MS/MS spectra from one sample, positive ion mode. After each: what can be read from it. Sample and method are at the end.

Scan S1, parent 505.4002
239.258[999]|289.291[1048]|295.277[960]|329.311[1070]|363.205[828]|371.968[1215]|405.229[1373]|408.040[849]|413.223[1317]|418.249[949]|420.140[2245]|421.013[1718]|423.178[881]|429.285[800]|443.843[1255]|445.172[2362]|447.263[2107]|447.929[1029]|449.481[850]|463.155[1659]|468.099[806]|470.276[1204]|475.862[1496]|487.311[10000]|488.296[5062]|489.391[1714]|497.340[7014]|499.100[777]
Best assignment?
Best ion formula, uncertain: C30H53N2O4+. A better scan would help confirm this. Some main peaks are unassigned, so the spectrum may be mixed. It comes off at 1185 s.

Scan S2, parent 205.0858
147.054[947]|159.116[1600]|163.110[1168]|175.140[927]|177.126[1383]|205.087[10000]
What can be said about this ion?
Best ion formula, uncertain: C12H13O3+. A better scan would help confirm this. It comes off at 1201 s.

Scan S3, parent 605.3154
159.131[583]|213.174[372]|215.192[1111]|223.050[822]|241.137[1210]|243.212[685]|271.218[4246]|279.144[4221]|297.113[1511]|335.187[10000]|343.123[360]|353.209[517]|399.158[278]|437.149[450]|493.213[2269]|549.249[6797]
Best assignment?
Ion formula C33H51O6P2+; adduct and structure open. Class: Benzene and substituted derivatives. A better scan would help confirm this. It comes off at 1207 s.

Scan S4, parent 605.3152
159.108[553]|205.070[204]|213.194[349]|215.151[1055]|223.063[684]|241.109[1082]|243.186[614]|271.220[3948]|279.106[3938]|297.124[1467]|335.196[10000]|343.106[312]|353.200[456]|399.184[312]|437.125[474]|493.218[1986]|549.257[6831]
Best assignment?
Ion formula C33H51O6P2+; adduct and structure open. A better scan would help confirm this. It comes off at 1217 s.

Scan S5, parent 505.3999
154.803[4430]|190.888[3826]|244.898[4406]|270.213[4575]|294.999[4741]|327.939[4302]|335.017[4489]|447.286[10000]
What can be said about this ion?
Best ion formula, uncertain: C30H53N2O4+. A better scan would help confirm this. Some main peaks are unassigned, so the spectrum may be mixed. It comes off at 1238 s.

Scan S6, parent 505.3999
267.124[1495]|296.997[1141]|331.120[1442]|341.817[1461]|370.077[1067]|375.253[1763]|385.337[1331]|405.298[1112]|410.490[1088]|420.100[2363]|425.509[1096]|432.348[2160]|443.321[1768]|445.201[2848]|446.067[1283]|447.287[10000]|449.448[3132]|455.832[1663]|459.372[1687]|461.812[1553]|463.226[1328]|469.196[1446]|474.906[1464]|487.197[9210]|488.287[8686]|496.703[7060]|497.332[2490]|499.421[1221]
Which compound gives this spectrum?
Best ion formula, uncertain: C30H53N2O4+. A better scan would help confirm this. Some main peaks are unassigned, so the spectrum may be mixed. It comes off at 1239 s.

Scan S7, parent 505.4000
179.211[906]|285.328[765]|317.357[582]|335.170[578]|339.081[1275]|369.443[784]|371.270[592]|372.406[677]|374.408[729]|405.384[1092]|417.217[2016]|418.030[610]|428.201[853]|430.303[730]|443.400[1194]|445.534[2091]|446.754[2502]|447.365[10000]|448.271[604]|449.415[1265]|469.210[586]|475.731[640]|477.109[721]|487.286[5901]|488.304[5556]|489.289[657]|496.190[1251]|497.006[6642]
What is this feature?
Best ion formula, uncertain: C30H53N2O4+. A better scan would help confirm this. Some main peaks are unassigned, so the spectrum may be mixed. It comes off at 1247 s.

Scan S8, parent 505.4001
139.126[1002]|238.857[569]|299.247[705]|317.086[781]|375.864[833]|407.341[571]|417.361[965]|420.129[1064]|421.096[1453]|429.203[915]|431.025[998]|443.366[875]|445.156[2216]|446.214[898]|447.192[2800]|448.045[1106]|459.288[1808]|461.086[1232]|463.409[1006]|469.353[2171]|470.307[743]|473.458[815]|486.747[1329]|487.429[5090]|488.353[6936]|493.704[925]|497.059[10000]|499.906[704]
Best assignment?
Best ion formula, uncertain: C30H53N2O4+. A better scan would help confirm this. Some main peaks are unassigned, so the spectrum may be mixed. It comes off at 1258 s.

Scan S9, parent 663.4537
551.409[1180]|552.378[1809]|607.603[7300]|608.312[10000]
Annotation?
Ion formula C42H64O4P+; adduct and structure open. A better scan would help confirm this. Some main peaks are unassigned, so the spectrum may be mixed. It comes off at 1258 s.

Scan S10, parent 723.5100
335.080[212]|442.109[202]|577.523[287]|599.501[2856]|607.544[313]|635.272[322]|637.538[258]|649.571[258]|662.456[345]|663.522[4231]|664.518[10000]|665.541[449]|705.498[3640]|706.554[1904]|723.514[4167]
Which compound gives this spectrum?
Losses from the precursor: H2O to 705.498. Tentative formulas, best first: C39H71N4O6S+ 0.17. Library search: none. It comes off at 1262 s.

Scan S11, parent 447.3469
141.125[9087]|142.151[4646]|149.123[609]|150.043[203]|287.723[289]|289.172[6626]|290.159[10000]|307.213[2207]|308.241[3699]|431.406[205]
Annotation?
Best ion formula, uncertain: C28H47O4+. A better scan would help confirm this. Some main peaks are unassigned, so the spectrum may be mixed. It comes off at 1265 s.

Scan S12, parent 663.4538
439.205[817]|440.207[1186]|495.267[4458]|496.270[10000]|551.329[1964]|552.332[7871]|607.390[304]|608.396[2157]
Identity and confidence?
Likely Tris(2,4-di-tert-butylphenyl)phosphate, CC(C)(C)c1ccc(OP(=O)(Oc2ccc(C(C)(C)C)cc2C(C)(C)C)Oc2ccc(C(C)(C)C)cc2C(C)(C)C)c(C(C)(C)C)c1 (C42H63O4P, [M+H]+). It comes off at 1266 s.

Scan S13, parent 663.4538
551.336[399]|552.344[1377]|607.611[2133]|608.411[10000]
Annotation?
Likely Tris(2,4-di-tert-butylphenyl)phosphate, CC(C)(C)c1ccc(OP(=O)(Oc2ccc(C(C)(C)C)cc2C(C)(C)C)Oc2ccc(C(C)(C)C)cc2C(C)(C)C)c(C(C)(C)C)c1 (C42H63O4P, [M+H]+). Class: Organic phosphoric acids and derivatives. A better scan would help confirm this. It comes off at 1266 s.
Chance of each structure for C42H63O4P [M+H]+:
Tris(2,4-di-tert-butylphenyl)phosphate, CC(C)(C)c1ccc(OP(=O)(Oc2ccc(C(C)(C)C)cc2C(C)(C)C)Oc2ccc(C(C)(C)C)cc2C(C)(C)C)c(C(C)(C)C)c1 (78%)
something else (22%)

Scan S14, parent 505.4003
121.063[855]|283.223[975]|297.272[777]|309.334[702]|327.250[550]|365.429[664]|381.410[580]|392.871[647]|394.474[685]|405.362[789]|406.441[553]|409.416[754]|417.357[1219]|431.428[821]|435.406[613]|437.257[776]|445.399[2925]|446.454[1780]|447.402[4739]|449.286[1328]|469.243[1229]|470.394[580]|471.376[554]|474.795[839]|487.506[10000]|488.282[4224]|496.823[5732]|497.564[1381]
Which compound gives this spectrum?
Best ion formula, uncertain: C30H53N2O4+. A better scan would help confirm this. It comes off at 1273 s.

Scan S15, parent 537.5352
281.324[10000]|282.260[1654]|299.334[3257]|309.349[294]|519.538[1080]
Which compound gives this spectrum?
Ion formula C34H69N2O2+; adduct and structure open. A better scan would help confirm this. Some main peaks are unassigned, so the spectrum may be mixed. It comes off at 1280 s.

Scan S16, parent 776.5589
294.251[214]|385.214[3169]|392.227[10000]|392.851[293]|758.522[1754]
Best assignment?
Probably PE 40:5, C45H80NO8P, as [M+H-H2O]+. A better scan would help confirm this. It comes off at 1281 s.

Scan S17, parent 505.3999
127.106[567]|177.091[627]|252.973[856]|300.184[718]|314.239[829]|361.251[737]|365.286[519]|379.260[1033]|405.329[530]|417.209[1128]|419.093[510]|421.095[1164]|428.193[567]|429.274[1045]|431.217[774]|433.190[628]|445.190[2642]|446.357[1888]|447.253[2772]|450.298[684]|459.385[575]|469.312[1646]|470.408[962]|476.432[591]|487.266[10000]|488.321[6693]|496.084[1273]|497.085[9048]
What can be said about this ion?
Best ion formula, uncertain: C30H53N2O4+. A better scan would help confirm this. It comes off at 1283 s.

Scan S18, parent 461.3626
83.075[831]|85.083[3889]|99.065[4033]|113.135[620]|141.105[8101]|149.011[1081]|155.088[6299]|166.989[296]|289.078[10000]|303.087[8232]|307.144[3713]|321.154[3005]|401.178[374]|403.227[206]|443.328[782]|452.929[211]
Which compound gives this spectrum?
Best ion formula, uncertain: C29H49O4+. A better scan would help confirm this. Some main peaks are unassigned, so the spectrum may be mixed. It comes off at 1289 s.

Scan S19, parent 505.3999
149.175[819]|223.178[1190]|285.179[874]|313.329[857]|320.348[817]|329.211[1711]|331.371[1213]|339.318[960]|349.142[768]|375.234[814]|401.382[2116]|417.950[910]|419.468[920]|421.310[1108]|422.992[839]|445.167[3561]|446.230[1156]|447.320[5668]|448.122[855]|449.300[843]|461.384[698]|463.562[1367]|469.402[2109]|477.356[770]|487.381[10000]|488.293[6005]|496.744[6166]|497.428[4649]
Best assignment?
Best ion formula, uncertain: C30H53N2O4+. A better scan would help confirm this. It comes off at 1302 s.

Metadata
Species: Homo sapiens
Acquired on: LTQ Velos ETD
Method: LC-MS/MS lipidomics, positive mode
Clinical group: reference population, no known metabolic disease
Material: cerebrospinal fluid
Dataset: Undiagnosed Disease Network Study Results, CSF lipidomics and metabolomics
